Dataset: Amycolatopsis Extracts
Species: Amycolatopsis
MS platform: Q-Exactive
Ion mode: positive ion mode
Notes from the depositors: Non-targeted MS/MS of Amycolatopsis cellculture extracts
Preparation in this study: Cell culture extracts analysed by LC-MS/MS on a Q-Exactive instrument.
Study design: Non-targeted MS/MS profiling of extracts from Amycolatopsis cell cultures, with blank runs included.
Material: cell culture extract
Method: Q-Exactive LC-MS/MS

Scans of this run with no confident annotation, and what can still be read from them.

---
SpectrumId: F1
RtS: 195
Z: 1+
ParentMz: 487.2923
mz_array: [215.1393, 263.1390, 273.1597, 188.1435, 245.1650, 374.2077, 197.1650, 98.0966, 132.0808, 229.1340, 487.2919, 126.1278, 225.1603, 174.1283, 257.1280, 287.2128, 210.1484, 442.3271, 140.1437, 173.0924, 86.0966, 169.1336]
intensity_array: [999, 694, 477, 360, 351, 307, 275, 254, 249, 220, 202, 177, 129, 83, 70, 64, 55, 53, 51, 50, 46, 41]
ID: C26H39N4O5+; most likely C26H38N4O5 as [M+H]+. No structure assigned.
Annotated peaks: 86.0966 C5H12N+; 98.0966 C6H12N+; 126.1278 C8H16N+; 132.0808 C9H10N+; 140.1437 C9H18N+; 169.1336 C9H17N2O+; 173.0924 C7H13N2O3+; 174.1283 C12H16N+; 188.1435 C13H18N+; 197.1650 C11H21N2O+; 210.1484 C12H20NO2+; 215.1393 C10H19N2O3+; 225.1603 C12H21N2O2+; 229.1340 C14H17N2O+; 245.1650 C15H21N2O+; 257.1280 C15H17N2O2+; 263.1390 C14H19N2O3+; 273.1597 C16H21N2O2+; 287.2128 C18H27N2O+; 374.2077 C20H28N3O4+; 487.2919 C26H39N4O5+ precursor

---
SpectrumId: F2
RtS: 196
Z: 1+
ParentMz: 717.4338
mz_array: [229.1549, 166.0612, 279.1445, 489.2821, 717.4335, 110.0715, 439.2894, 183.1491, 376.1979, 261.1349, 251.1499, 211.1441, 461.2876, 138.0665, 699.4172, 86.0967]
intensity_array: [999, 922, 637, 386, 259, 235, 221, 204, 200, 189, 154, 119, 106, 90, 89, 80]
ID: C35H57N8O8+; most likely C35H56N8O8 as [M+H]+. No structure assigned.
Annotated peaks: 86.0967 C5H12N+; 110.0715 C5H8N3+; 138.0665 C6H8N3O+; 166.0612 C7H8N3O2+; 183.1491 C10H19N2O+; 211.1441 C11H19N2O2+; 229.1549 C11H21N2O3+; 261.1349 C13H17N4O2+; 489.2821 C24H37N6O5+; 699.4172 C35H55N8O7+; 717.4335 C35H57N8O8+ precursor

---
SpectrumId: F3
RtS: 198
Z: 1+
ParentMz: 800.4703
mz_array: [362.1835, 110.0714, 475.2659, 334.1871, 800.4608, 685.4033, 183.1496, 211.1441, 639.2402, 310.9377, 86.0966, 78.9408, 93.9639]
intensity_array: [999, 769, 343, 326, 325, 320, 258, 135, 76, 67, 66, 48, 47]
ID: C39H62N9O9+; most likely C39H61N9O9 as [M+H]+. No structure assigned.
Annotated peaks: 86.0966 C5H12N+; 110.0714 C5H8N3+; 183.1496 C10H19N2O+; 211.1441 C11H19N2O2+; 800.4608 C39H62N9O9+ precursor

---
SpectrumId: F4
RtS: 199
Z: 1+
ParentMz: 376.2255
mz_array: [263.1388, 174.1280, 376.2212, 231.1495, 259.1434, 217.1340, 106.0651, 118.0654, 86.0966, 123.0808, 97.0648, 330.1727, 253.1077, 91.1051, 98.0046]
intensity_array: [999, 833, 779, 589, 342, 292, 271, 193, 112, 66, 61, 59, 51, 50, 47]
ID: Ion formula probably C20H30N3O4+. Likely class: Carboxylic acids and derivatives.
Annotated peaks: 86.0966 C5H12N+; 97.0648 C6H9O+; 106.0651 C7H8N+; 118.0654 C8H8N+; 123.0808 C8H11O+; 174.1280 C12H16N+; 217.1340 C13H17N2O+; 231.1495 C14H19N2O+; 259.1434 C15H19N2O2+; 263.1388 C14H19N2O3+; 376.2212 C20H30N3O4+ precursor

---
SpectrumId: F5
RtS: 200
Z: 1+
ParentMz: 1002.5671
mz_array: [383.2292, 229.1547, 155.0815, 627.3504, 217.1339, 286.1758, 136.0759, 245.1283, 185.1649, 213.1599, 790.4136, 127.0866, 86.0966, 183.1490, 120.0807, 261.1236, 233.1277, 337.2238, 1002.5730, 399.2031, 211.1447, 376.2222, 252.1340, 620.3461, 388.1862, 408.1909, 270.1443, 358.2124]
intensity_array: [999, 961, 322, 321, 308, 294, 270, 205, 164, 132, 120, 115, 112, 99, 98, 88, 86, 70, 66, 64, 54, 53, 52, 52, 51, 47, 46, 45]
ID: Ion formula probably C52H76N9O11+.
Annotated peaks: 86.0966 C5H12N+; 120.0807 C8H10N+; 127.0866 C6H11N2O+; 136.0759 C8H10NO+; 155.0815 C7H11N2O2+; 183.1490 C10H19N2O+; 185.1649 C10H21N2O+; 211.1447 C11H19N2O2+; 213.1599 C11H21N2O2+; 217.1339 C13H17N2O+; 229.1547 C11H21N2O3+; 233.1277 C13H17N2O2+; 245.1283 C14H17N2O2+; 252.1340 C12H18N3O3+; 261.1236 C14H17N2O3+; 270.1443 C12H20N3O4+; 286.1758 C13H24N3O4+; 358.2124 C20H28N3O3+; 388.1862 C20H26N3O5+; 1002.5730 C52H76N9O11+ precursor

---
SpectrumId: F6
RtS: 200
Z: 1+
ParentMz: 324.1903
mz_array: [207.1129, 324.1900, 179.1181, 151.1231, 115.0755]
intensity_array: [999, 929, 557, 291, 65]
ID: Fragments with one fitting formula: 151.1231 C9H15N2+, 115.0755 C6H11O2+. Ranked ion formulas (unconfirmed): C16H26N3O4+ (94% of fragment height).

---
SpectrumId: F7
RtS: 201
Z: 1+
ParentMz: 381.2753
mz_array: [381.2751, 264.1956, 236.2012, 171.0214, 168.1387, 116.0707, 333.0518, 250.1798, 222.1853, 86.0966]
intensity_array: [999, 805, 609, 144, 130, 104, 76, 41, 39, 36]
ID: Ion formula probably C21H37N2O4+. Another ion of the same compound would help confirm this.
Annotated peaks: 86.0966 C5H12N+; 116.0707 C5H10NO2+; 168.1387 C10H18NO+; 222.1853 C14H24NO+; 236.2012 C15H26NO+; 250.1798 C15H24NO2+; 264.1956 C16H26NO2+; 381.2751 C21H37N2O4+ precursor

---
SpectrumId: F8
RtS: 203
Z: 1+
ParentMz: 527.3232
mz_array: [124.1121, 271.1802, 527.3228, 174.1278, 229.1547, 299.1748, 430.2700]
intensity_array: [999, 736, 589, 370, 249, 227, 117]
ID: Ion formula probably C29H43N4O5+.
Annotated peaks: 124.1121 C8H14N+; 174.1278 C12H16N+; 229.1547 C11H21N2O3+; 271.1802 C17H23N2O+; 299.1748 C18H23N2O2+; 430.2700 C24H36N3O4+; 527.3228 C29H43N4O5+ precursor
